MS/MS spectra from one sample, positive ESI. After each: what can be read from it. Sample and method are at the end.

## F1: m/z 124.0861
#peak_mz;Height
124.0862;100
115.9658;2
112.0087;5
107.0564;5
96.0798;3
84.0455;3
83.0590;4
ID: The ion is C6H10N3+. A better scan would help confirm this. It comes off at 7.6 min.

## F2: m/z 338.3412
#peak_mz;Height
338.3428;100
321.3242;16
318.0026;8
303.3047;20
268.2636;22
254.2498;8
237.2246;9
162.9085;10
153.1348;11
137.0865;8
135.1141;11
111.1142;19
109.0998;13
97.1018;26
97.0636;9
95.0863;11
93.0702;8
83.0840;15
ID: The ion is C22H44NO+. It comes off at 7.8 min.

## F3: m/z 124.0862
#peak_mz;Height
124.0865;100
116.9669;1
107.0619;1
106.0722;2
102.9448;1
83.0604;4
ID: Best ion formula, uncertain: C6H10N3+. It comes off at 8.2 min.

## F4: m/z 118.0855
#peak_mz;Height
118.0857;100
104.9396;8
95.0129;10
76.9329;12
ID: Best ion formula, uncertain: C5H12NO2+. A better scan would help confirm this. It comes off at 8.5 min.

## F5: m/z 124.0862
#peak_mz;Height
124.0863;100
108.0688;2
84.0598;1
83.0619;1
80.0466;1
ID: Best ion formula, uncertain: C6H10N3+. It comes off at 8.7 min.

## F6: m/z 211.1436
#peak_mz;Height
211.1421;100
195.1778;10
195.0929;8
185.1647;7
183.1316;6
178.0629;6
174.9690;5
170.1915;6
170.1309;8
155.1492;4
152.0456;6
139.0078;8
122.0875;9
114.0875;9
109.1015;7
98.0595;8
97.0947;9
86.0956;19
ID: The ion is C11H19N2O2+. A better scan would help confirm this. It comes off at 8.8 min.

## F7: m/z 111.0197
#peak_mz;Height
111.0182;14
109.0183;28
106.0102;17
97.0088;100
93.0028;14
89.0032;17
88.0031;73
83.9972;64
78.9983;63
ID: Best ion formula, uncertain: C2H8O3P+. A better scan would help confirm this. Much of the strong signal is not assigned to this ion. It comes off at 8.8 min.

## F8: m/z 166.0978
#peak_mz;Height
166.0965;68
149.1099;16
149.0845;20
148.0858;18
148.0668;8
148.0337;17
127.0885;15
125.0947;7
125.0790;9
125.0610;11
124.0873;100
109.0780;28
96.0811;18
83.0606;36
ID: Ion C8H12N3O+, likely [M+H]+ of C8H11N3O; structure open. A better scan would help confirm this. Estimated probability 0.83. It comes off at 9.0 min.
Peak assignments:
  83.0606 = C4H7N2+ loss of C4H5NO
  96.0811 = C6H10N+ loss of C2H2N2O
  124.0873 = C6H10N3+ loss of C2H2O
  148.0858 = C8H10N3+ loss of H2O
  166.0965 = C8H12N3O+ (precursor)
Possible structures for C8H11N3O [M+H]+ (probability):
  0.15 N-(4,6-dimethylpyrimidin-2-yl)acetamide, CC(=O)Nc1nc(C)cc(C)n1
  0.85 not listed

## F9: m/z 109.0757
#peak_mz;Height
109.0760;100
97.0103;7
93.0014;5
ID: Best ion formula, uncertain: C6H9N2+. A better scan would help confirm this. It comes off at 9.2 min.

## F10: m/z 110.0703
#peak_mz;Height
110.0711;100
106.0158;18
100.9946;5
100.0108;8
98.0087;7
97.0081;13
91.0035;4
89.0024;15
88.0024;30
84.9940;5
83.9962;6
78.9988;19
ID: The ion is C5H8N3+. A better scan would help confirm this. It comes off at 9.2 min.

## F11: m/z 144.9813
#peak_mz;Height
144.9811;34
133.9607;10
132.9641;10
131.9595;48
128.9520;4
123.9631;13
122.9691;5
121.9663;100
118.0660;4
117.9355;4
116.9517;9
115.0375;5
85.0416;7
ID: Likely inorganic or metal-containing ion. Estimated probability 0.80. It comes off at 9.2 min.

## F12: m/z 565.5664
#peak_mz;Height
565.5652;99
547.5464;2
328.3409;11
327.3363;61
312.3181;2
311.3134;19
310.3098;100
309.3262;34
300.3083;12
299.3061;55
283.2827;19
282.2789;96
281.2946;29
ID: [M+H]+ of C36H72N2O2; probably N-[2-(hexadecanoylamino)ethyl]octadecanamide, CCCCCCCCCCCCCCCCCC(=O)NCCNC(=O)CCCCCCCCCCCCCCC or a near isomer. Class: Fatty Acyls. Estimated probability 0.73. It comes off at 9.6 min.
Peak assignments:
  281.2946 = C18H37N2+
  282.2789 = C18H36NO+
  299.3061 = C18H39N2O+
  309.3262 = C20H41N2+
  310.3098 = C20H40NO+
  327.3363 = C20H43N2O+
  565.5652 = C36H73N2O2+ (precursor)
Possible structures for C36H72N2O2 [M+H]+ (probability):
  0.73 N-[2-(hexadecanoylamino)ethyl]octadecanamide, CCCCCCCCCCCCCCCCCC(=O)NCCNC(=O)CCCCCCCCCCCCCCC
  0.27 not listed

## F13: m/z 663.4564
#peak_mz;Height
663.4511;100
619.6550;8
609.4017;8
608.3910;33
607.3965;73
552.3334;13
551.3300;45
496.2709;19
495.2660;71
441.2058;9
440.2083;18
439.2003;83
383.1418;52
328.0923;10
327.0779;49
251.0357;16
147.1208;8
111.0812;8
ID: Likely Tris(2,4-di-tert-butylphenyl)phosphate, CC(C)(C)c1ccc(OP(=O)(Oc2ccc(C(C)(C)C)cc2C(C)(C)C)Oc2ccc(C(C)(C)C)cc2C(C)(C)C)c(C(C)(C)C)c1 (C42H63O4P, [M+H]+). Class: Organic phosphoric acids and derivatives. Estimated probability 0.71. It comes off at 9.6 min.
Peak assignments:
  111.0812 = C7H11O+
  383.1418 = C22H24O4P+
  439.2003 = C26H32O4P+
  440.2083 = C26H33O4P+•
  495.2660 = C30H40O4P+
  551.3300 = C34H48O4P+
  663.4511 = C42H64O4P+ (precursor)
Possible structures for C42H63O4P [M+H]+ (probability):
  0.71 Tris(2,4-di-tert-butylphenyl)phosphate, CC(C)(C)c1ccc(OP(=O)(Oc2ccc(C(C)(C)C)cc2C(C)(C)C)Oc2ccc(C(C)(C)C)cc2C(C)(C)C)c(C(C)(C)C)c1
  0.29 not listed

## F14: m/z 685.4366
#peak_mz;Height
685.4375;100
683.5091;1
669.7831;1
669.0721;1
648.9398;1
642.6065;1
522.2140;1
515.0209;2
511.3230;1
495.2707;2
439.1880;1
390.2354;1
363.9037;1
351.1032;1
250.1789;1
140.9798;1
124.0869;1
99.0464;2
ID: Best ion formula, uncertain: C42H63NaO4P+. A better scan would help confirm this. It comes off at 9.6 min.

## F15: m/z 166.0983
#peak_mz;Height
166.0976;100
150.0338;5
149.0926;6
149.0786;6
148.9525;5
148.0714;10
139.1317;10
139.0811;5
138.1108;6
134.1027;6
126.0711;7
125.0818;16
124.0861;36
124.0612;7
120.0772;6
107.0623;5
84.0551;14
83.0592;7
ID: The ion is C8H12N3O+. A better scan would help confirm this. It comes off at 9.7 min.

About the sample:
MS platform: maXis
Run type: blank
Method: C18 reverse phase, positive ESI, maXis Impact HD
Data set: HMP cultures full set
